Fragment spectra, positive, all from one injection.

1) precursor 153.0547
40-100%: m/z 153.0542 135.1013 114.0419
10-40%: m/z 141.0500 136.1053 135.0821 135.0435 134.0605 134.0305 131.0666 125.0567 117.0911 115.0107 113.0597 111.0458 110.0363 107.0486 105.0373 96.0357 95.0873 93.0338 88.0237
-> C8H9O3+; most likely C8H8O3 as [M+H]+. No structure assigned. Much of the strong signal is not assigned to this ion. It comes off at 96 s.

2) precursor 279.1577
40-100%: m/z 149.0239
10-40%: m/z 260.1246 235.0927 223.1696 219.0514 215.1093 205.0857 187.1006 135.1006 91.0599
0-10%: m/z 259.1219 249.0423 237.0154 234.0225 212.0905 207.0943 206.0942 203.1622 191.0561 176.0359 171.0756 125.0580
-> Ion formula probably C16H23O4+. A better scan would help confirm this. Confidence 0.84. It comes off at 96 s.
Fragment ions: m/z 223.1696 C14H23O2+ loss of C2O2 | m/z 205.0857 C12H13O3+ loss of C4H10O | m/z 149.0239 C8H5O3+ | m/z 135.1006 C6H15O3+

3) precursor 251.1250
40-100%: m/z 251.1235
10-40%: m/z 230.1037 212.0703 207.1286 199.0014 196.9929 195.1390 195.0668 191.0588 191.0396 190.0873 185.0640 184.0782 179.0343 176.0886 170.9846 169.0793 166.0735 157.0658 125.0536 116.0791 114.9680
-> Ion formula probably C12H20NaO4+. A better scan would help confirm this. Much of the strong signal is not assigned to this ion. It comes off at 96 s.

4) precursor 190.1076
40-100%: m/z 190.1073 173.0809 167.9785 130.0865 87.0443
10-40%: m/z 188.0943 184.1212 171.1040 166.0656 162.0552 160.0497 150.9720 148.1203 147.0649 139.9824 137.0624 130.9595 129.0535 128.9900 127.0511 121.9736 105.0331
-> The ion is C8H16NO4+. Much of the strong signal is not assigned to this ion. It comes off at 101 s.

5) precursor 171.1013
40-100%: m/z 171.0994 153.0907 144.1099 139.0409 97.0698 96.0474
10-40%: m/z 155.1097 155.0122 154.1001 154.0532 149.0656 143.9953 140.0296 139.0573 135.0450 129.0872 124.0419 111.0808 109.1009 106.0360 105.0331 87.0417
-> Neutral losses: H2O to 153.0907, C2H4O2 to 111.0808. By mass alone: 111.0808 C7H11O+, 109.1009 C8H13+. It comes off at 103 s.

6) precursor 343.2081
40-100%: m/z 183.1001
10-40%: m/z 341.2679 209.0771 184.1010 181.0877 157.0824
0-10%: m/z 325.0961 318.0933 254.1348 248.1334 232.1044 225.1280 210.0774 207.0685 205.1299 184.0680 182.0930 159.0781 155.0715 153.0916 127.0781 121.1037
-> Ion formula probably C16H32NaO6+. A better scan would help confirm this. Confidence 0.67. It comes off at 103 s.
Fragment ions: m/z 183.1001 C8H16NaO3+ | m/z 153.0916 C9H13O2+

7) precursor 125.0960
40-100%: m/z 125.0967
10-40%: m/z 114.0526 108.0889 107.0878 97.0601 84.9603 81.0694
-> Ion formula probably C8H13O+. A better scan would help confirm this. It comes off at 104 s.

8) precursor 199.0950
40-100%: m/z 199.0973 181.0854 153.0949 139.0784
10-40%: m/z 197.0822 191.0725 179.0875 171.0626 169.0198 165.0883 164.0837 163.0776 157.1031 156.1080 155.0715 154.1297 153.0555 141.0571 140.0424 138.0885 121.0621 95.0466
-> Neutral losses: H2O to 181.0854, HF to 179.0875, C2H4 to 171.0626. By mass alone: 153.0555 C8H9O3+. It comes off at 104 s.

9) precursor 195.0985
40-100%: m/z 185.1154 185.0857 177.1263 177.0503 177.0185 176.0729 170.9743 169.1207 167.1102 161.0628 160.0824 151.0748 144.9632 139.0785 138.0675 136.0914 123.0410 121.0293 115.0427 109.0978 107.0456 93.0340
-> Neutral losses: C3H2O3 to 109.0978. It comes off at 107 s.

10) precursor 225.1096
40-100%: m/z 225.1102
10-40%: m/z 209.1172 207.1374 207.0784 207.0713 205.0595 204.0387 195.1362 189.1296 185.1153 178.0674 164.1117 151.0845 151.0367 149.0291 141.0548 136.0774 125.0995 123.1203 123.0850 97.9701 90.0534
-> Ion formula probably C10H18NaO4+. A better scan would help confirm this. Much of the strong signal is not assigned to this ion. It comes off at 111 s.

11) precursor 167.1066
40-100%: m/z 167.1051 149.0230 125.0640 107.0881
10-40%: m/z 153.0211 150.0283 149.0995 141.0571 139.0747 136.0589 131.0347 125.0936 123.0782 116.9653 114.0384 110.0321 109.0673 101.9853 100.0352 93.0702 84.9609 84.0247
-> The ion is C10H15O2+. Much of the strong signal is not assigned to this ion. It comes off at 112 s.

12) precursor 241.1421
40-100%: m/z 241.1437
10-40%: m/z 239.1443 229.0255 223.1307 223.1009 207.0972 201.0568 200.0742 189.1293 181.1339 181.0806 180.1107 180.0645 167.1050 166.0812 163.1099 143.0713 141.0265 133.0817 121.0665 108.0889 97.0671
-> Ion formula probably C13H21O4+. A better scan would help confirm this. Much of the strong signal is not assigned to this ion. It comes off at 113 s.

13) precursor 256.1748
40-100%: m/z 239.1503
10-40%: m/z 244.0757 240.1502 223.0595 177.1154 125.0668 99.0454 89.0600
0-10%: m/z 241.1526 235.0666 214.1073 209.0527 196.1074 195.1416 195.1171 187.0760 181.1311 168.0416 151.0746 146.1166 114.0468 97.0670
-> Unknown. It comes off at 119 s.

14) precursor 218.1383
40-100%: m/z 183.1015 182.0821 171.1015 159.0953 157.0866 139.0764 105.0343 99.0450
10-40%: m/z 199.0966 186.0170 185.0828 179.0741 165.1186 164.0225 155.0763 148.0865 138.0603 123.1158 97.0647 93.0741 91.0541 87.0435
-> Ion formula probably C10H20NO4+. Much of the strong signal is not assigned to this ion. It comes off at 119 s.

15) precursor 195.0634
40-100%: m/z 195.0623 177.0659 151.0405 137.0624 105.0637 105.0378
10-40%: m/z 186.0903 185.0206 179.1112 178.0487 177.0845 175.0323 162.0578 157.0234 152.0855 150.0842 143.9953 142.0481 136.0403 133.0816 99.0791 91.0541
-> Ion formula probably C8H12NaO4+. Another ion of the same compound would help confirm this. Much of the strong signal is not assigned to this ion. It comes off at 120 s.

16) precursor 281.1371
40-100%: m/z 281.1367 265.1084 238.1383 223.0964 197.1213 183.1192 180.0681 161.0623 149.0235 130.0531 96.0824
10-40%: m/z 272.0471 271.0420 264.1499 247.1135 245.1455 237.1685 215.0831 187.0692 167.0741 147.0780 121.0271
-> Ion formula probably C15H21O5+. A better scan would help confirm this. Much of the strong signal is not assigned to this ion. It comes off at 123 s.

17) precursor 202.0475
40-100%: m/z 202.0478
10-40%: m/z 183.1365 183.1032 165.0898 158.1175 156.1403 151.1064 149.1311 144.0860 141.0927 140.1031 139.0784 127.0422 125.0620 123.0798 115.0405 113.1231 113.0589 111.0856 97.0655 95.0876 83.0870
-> Ion formula probably C9H9NNaO3+. Another ion of the same compound would help confirm this. Much of the strong signal is not assigned to this ion. It comes off at 124 s.

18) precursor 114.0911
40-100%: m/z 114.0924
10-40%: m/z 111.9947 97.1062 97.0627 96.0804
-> C6H12NO+; most likely C6H11NO as [M+H]+. No structure assigned. It comes off at 124 s.

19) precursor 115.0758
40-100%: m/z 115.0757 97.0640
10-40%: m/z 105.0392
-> C6H11O2+; most likely C6H10O2 as [M+H]+. No structure assigned. A better scan would help confirm this. Confidence 0.88. It comes off at 127 s.
Fragment ions: m/z 115.0757 C6H11O2+ precursor | m/z 97.0640 C6H9O+ loss of H2O
Candidates for C6H10O2 [M+H]+, with the chance of each: 0.23 2-Hexenoic acid, CCCC=CC(=O)O | 0.05 3-methyl-4-pentenoic acid, C=CC(C)CC(=O)O | 0.72 none of these

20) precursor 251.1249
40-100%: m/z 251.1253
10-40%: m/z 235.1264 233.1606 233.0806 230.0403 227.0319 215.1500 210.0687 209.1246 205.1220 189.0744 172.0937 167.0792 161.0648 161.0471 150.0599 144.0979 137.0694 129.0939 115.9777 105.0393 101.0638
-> Ion formula probably C12H20NaO4+. A better scan would help confirm this. Much of the strong signal is not assigned to this ion. It comes off at 130 s.

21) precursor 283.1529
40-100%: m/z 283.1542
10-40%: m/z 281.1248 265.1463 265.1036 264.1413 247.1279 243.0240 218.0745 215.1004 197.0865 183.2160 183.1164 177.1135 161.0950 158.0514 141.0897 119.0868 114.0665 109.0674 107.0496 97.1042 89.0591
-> Ion formula probably C15H23O5+. A better scan would help confirm this. It comes off at 131 s.

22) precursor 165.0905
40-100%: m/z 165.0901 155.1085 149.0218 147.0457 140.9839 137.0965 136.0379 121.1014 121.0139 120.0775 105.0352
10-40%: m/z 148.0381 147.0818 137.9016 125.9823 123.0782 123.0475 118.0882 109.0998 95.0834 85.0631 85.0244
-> Ion formula probably C10H13O2+. Much of the strong signal is not assigned to this ion. It comes off at 131 s.

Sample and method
Listed for the study as a whole: Homo sapiens, environmental samples
Acquired on: maXis
Preparation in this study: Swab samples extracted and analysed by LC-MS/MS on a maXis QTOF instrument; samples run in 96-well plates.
Run details: material: house floor surface
Project: Amazon skin and environmental samples
Keywords: Amazon, skin, environment
